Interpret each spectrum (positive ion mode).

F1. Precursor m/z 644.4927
89.0592:100[C4H9O2+] 133.0854:84[C6H13O3+] 177.1114:23[C8H17O4+] 85.1007:16[C6H13+] 71.0851:15[C5H11+] 57.0700:9[C4H9+] 117.0904:9[C6H13O2+] 87.0435:7[C4H7O2+] 107.0699:7[C4H11O3+] 99.1164:6[C7H15+]
Assignment: [M+NH4]+ of C32H66O11; a weak lead is CCCCCCCCCCCCOCCOCCOCCOCCOCCOCCOCCOCCOCCOCCO or something close to it. Class: Organooxygen compounds. It comes off at 638 s.
Structure candidates for C32H66O11 [M+NH4]+, most likely first: CCCCCCCCCCCCOCCOCCOCCOCCOCCOCCOCCOCCOCCOCCO (53%) | none of these (47%)

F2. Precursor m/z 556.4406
89.0593:100[C4H9O2+] 133.0855:82[C6H13O3+] 177.1117:21[C8H17O4+] 85.1007:20[C6H13+] 71.0859:15[C5H11+] 107.0699:9[C4H11O3+] 117.0906:7[C6H13O2+] 57.0706:6[C4H9+] 87.0436:6[C4H7O2+] 73.0651:5[C4H9O+]
Assignment: [M+NH4]+ of C28H58O9; a weak lead is Octaethylene glycol monododecyl ether, CCCCCCCCCCCCOCCOCCOCCOCCOCCOCCOCCOCCO or something close to it. Class: Organooxygen compounds. It comes off at 631 s.
Structure candidates for C28H58O9 [M+NH4]+, most likely first: Octaethylene glycol monododecyl ether, CCCCCCCCCCCCOCCOCCOCCOCCOCCOCCOCCOCCO (56%) | none of these (44%)

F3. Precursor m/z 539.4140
89.0592:100[C4H9O2+] 133.0855:70[C6H13O3+] 71.0852:17[C5H11+] 85.1007:16[C6H13+] 177.1123:15[C8H17O4+] 57.0702:11[C4H9+] 107.0695:8[C4H11O3+] 87.0438:6[C4H7O2+] 73.0647:6[C4H9O+] 299.8581:4
Assignment: [M+H]+ of C28H58O9; a weak lead is Octaethylene glycol monododecyl ether, CCCCCCCCCCCCOCCOCCOCCOCCOCCOCCOCCOCCO or something close to it. Class: Organooxygen compounds. It comes off at 633 s.
Structure candidates for C28H58O9 [M+H]+, most likely first: Octaethylene glycol monododecyl ether, CCCCCCCCCCCCOCCOCCOCCOCCOCCOCCOCCOCCO (69%) | none of these (31%)

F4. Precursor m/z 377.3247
89.0592:100 133.0855:56 195.1222:23[C8H19O5+] 71.0851:21[C5H11+] 85.1007:17[C6H13+] 107.0698:13[C4H11O3+] 151.0960:11[C6H15O4+] 57.0704:8[C4H9+] 177.1117:8 97.1006:4
Assignment: [M+H]+ of C21H44O5; a weak lead is 2-[2-[2-(2-tridecoxyethoxy)ethoxy]ethoxy]ethanol, CCCCCCCCCCCCCOCCOCCOCCOCCO or something close to it. Class: Organooxygen compounds. It comes off at 672 s.
Structure candidates for C21H44O5 [M+H]+, most likely first: 2-[2-[2-(2-tridecoxyethoxy)ethoxy]ethoxy]ethanol, CCCCCCCCCCCCCOCCOCCOCCOCCO (57%) | none of these (43%)

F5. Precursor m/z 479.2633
109.1007:100[C8H13+] 474.1805:71 123.1164:68[C9H15+] 399.3083:62 137.1322:55[C10H17+] 95.0852:55[C7H11+] 451.1653:53 274.1213:52 260.1070:45 111.1165:44[C8H15+]
Assignment: Best ion formula, uncertain: C21H44NaO8S+. The call may need more than this one scan. It comes off at 673 s.
Structure candidates for C21H44O8S [M+Na]+, most likely first: CCCCCCCCCCCCCOCCOCCOCCOCCOS(=O)(=O)O (34%) | none of these (66%)

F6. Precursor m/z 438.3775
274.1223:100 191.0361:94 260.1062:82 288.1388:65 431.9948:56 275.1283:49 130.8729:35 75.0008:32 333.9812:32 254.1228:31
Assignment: Best ion formula, uncertain: C23H52NO6+. A better scan would help confirm this. It comes off at 661 s.

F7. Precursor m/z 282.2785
282.2787:100[precursor] 247.2417:44[C18H31+ (H2O + NH3 lost)] 265.2522:35[C18H33O+ (NH3 lost)] 97.1008:25[C7H13+] 83.0852:18[C6H11+] 135.1166:18[C10H15+] 111.1165:17[C8H15+] 114.0910:16[C6H12NO+] 149.1322:16[C11H17+] 95.0852:14[C7H11+]
Assignment: A weak lead: FA 18:1 amide, C18H35NO, [M+H]+. It comes off at 633 s.

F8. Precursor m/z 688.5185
89.0592:100[C4H9O2+] 133.0854:72[C6H13O3+] 177.1118:20[C8H17O4+] 85.1006:17[C6H13+] 71.0851:14[C5H11+] 107.0701:10[C4H11O3+] 117.0906:7[C6H13O2+] 87.0440:7[C4H7O2+] 73.0650:7[C4H9O+] 57.0706:6[C4H9+]
Assignment: [M+NH4]+ of C34H70O12; a weak lead is CCCCCCCCCCCCOCCOCCOCCOCCOCCOCCOCCOCCOCCOCCOCCO or something close to it. Class: Organooxygen compounds. It comes off at 639 s.
Structure candidates for C34H70O12 [M+NH4]+, most likely first: CCCCCCCCCCCCOCCOCCOCCOCCOCCOCCOCCOCCOCCOCCOCCO (55%) | none of these (45%)

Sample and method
Source given for the study: environmental samples
Acquired on: LTQ Orbitrap Elite
Sample metadata: material: sea spray aerosol on filter
Dataset: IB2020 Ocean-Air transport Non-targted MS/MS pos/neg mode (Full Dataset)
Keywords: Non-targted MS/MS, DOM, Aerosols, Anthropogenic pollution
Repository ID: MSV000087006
